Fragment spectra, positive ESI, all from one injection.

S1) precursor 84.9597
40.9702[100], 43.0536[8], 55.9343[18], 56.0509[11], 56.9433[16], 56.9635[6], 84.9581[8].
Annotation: Reads as inorganic or metal-containing ion. Estimated probability 0.80.

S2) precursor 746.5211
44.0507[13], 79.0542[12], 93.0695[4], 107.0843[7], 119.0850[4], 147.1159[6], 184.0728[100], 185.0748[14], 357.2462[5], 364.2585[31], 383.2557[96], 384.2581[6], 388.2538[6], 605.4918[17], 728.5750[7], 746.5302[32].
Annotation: By mass alone: 147.1159 C11H15+, 79.0542 C6H7+.

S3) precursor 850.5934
86.0960[5] <C5H12N+>, 184.0719[100] <C5H15NO4P+>, 185.0758[8], 791.5010[7], 832.5819[88] <C48H83NO8P+ (loss of H2O)>, 833.5838[13], 850.5837[43] <C48H85NO9P+ (precursor)>.
Annotation: Likely the lipid PC 40:6;O (C48H84NO9P, [M+H]+). Estimated probability 0.86.

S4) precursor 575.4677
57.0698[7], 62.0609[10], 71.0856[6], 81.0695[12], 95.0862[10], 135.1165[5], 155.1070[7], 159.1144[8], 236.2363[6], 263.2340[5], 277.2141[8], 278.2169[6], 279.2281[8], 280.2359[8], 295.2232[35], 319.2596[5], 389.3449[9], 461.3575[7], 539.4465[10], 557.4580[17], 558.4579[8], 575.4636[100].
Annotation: Precursor loses H2O to 557.4580, 2 H2O to 539.4465. By mass alone: 135.1165 C10H15+, 81.0695 C6H9+, 71.0856 C5H11+, 57.0698 C4H9+.

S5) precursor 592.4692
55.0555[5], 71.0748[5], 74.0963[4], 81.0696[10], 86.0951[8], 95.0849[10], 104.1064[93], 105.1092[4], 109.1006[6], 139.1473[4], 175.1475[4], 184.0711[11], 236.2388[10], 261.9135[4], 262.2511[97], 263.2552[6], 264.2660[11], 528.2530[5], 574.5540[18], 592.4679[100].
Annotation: Composition C32H67NO6P+; not identified further.

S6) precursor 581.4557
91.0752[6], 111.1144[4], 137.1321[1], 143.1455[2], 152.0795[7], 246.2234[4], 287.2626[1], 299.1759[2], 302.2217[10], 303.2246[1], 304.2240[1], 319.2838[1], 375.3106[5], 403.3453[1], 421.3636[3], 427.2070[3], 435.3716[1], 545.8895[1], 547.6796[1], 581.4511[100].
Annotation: By mass alone: 137.1321 C10H17+, 91.0752 C4H11O2+.

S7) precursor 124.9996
45.0336[76] <C2H5O+ (loss of HPO3)>, 46.9695[13], 80.9731[46] <H2O3P+ (loss of C2H4O)>, 98.9832[100] <H4O4P+ (loss of C2H2)>.
Annotation: C2H6O4P+; most likely C2H5O4P as [M+H]+. No structure assigned. Estimated probability 0.74.
Candidates, with the chance of each: O=P1(O)OCCO1 as [M+H]+ (0.39); 2-Hydroxyethyl phosphate, O=P(O)(O)OCCO as [M+H-H2O]+ (0.08); none of these (0.53)

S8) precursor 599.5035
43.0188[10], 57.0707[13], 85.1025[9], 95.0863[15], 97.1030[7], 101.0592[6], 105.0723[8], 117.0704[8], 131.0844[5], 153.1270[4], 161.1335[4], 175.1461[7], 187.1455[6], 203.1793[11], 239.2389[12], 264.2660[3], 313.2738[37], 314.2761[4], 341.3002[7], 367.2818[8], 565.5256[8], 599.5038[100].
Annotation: By mass alone: 153.1270 C10H17O+, 101.0592 C5H9O2+.

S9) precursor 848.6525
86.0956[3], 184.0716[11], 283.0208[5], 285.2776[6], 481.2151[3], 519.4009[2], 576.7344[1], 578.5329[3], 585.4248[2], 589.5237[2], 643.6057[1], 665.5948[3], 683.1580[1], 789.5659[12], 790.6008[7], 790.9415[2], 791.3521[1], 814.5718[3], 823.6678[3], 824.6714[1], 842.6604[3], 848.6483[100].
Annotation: Best ion formula, uncertain: C50H91NO7P+.

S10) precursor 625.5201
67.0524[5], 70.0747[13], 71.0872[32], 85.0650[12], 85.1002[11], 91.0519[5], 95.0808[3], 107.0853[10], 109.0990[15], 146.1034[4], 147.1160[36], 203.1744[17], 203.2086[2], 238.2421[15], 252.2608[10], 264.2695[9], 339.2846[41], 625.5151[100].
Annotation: Best ion formula, uncertain: C41H69O4+. This spectrum alone may not be enough to confirm it.

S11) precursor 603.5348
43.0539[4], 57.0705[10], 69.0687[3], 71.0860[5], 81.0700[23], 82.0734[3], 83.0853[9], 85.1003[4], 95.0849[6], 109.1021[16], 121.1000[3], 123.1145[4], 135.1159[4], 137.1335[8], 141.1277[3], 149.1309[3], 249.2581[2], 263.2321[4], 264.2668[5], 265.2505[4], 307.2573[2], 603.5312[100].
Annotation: By mass alone: 141.1277 C9H17O+, 135.1159 C10H15+, 95.0849 C7H11+, 85.1003 C6H13+, 83.0853 C6H11+, 81.0700 C6H9+, 71.0860 C5H11+, 43.0539 C3H7+.

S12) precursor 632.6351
93.0674[5], 109.0970[4], 266.2840[73] <C18H36N+>, 267.2867[23], 267.9410[4], 268.3002[9] <C18H38N+>, 284.2915[42], 331.3347[4] <C24H43+>, 349.3415[9], 366.3654[17], 367.3741[14], 614.6232[100] <C42H80NO+ (loss of H2O)>, 615.6280[19], 632.6319[94] <C42H82NO2+ (precursor)>.
Annotation: Composition C42H82NO2+; not identified further. This scan alone may not settle the call. Estimated probability 0.98.
Candidates for C42H81NO2 [M+H]+, with the chance of each: N-[(E,2S,3R)-3-hydroxyoctadec-4-en-2-yl]tetracos-15-enamide, CCCCCCCCC=CCCCCCCCCCCCCCC(=O)NC(C)C(O)C=CCCCCCCCCCCCCC (0.15); none of these (0.85)

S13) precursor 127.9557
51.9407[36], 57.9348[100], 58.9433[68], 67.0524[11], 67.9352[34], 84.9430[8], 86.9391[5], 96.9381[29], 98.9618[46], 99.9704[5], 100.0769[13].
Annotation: Reads as inorganic or metal-containing ion. Estimated probability 0.80.

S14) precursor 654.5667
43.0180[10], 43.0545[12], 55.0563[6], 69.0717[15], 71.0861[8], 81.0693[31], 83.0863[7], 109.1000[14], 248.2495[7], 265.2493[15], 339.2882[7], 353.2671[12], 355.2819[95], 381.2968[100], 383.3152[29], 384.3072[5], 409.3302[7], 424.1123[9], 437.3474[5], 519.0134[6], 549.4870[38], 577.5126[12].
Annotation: Composition C39H76NO6+; not identified further.

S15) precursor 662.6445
250.2518[6] <C17H32N+>, 262.2516[100] <C18H32N+>, 263.2569[11], 276.2652[6], 280.2625[19] <C18H34NO+>, 614.6276[5], 626.6224[15] <C43H80NO+ (loss of 2 H2O)>, 644.6333[61] <C43H82NO2+ (loss of H2O)>, 645.6309[11].
Annotation: A weak lead: Cer 43:2;O2, C43H83NO3, [M+H]+. Estimated probability 0.60.

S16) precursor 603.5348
55.0550[3] <C4H7+>, 57.0706[8] <C4H9+>, 67.0549[3] <C5H7+>, 69.0704[6] <C5H9+>, 71.0489[2] <C4H7O+>, 71.0859[4] <C5H11+>, 81.0696[10] <C6H9+>, 83.0857[4] <C6H11+>, 85.1020[9], 95.0854[11] <C7H11+>, 97.1023[11], 109.1013[9] <C8H13+>, 111.1159[2] <C8H15+>, 123.1165[4] <C9H15+>, 135.1173[3] <C10H15+>, 137.1328[7] <C10H17+>, 149.1334[2], 263.2350[7], 267.2695[2], 319.2573[5], 341.3127[2], 603.5330[100] <C39H71O4+ (precursor)>.
Annotation: Best ion formula, uncertain: C39H71O4+. Estimated probability 0.89.

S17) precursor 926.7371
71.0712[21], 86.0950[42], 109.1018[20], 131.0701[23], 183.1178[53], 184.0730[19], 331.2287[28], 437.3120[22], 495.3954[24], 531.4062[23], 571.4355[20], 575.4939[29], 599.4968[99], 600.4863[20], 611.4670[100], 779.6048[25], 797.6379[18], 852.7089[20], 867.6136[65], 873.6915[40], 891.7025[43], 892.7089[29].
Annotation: By mass alone: 131.0701 C6H11O3+.

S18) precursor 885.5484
123.1162[2] <C9H15+>, 184.0728[4], 283.0177[36] <C6H13NaO9P+>, 603.5309[6], 625.5123[5], 626.5146[2], 627.5353[2] <C41H71O4+>, 850.6844[1], 885.5446[100] <C45H83NaO13P+ (precursor)>.
Annotation: C45H83NaO13P+; most likely C45H83O13P as [M+Na]+. No structure assigned. Likely class: Glycerophospholipids. Estimated probability 0.84.

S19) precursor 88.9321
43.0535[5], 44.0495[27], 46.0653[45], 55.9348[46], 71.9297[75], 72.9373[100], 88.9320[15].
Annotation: Reads as inorganic or metal-containing ion. Estimated probability 0.80.

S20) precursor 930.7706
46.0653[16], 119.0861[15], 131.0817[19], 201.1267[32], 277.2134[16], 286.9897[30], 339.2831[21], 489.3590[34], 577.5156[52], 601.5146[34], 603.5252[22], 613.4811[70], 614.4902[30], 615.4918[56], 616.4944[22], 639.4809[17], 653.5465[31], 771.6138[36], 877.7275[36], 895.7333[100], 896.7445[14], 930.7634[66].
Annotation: Precursor loses H2O + NH3 to 895.7333. By mass alone: 131.0817 C5H11N2O2+, 46.0653 C2H8N+.

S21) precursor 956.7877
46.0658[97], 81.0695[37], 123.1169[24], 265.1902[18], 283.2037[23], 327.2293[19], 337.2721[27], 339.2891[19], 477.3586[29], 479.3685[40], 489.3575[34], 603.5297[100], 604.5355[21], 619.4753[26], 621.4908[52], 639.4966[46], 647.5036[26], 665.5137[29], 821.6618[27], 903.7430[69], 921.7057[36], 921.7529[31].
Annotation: Precursor loses H2O + NH3 to 921.7529. By mass alone: 123.1169 C9H15+, 81.0695 C6H9+.

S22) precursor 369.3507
57.0709[29], 71.0857[36] <C5H11+>, 81.0702[26] <C6H9+>, 83.0842[25], 95.0852[20] <C7H11+>, 97.1019[14] <C7H13+>, 105.0687[14] <C8H9+>, 109.1002[50] <C8H13+>, 111.1153[16], 119.0856[23] <C9H11+>, 123.1173[21] <C9H15+>, 133.1013[50] <C10H13+>, 135.1166[51] <C10H15+>, 147.1155[83] <C11H15+>, 149.1322[12] <C11H17+>, 161.1319[46] <C12H17+>, 175.1475[15] <C13H19+>, 189.1658[15], 233.2221[16], 259.2387[13], 287.2695[13], 369.3493[100] <C27H45+ (precursor)>.
Annotation: [M+H-2H2O]+ of C27H48O2; a weak lead is 5-beta-cholestan-3-beta,6-beta-diol, CC(C)CCCC(C)C1CCC2C3CC(O)C4CC(O)CCC4(C)C3CCC12C or something close to it. Likely class: Steroids and steroid derivatives. Estimated probability 0.66.

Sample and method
Source: Homo sapiens
Mass spectrometer: 6545 Q-TOF LC/MS
Study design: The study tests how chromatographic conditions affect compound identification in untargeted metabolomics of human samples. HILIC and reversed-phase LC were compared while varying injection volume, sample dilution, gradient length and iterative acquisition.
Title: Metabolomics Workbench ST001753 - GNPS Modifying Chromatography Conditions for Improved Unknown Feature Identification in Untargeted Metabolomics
Tags: GNPS
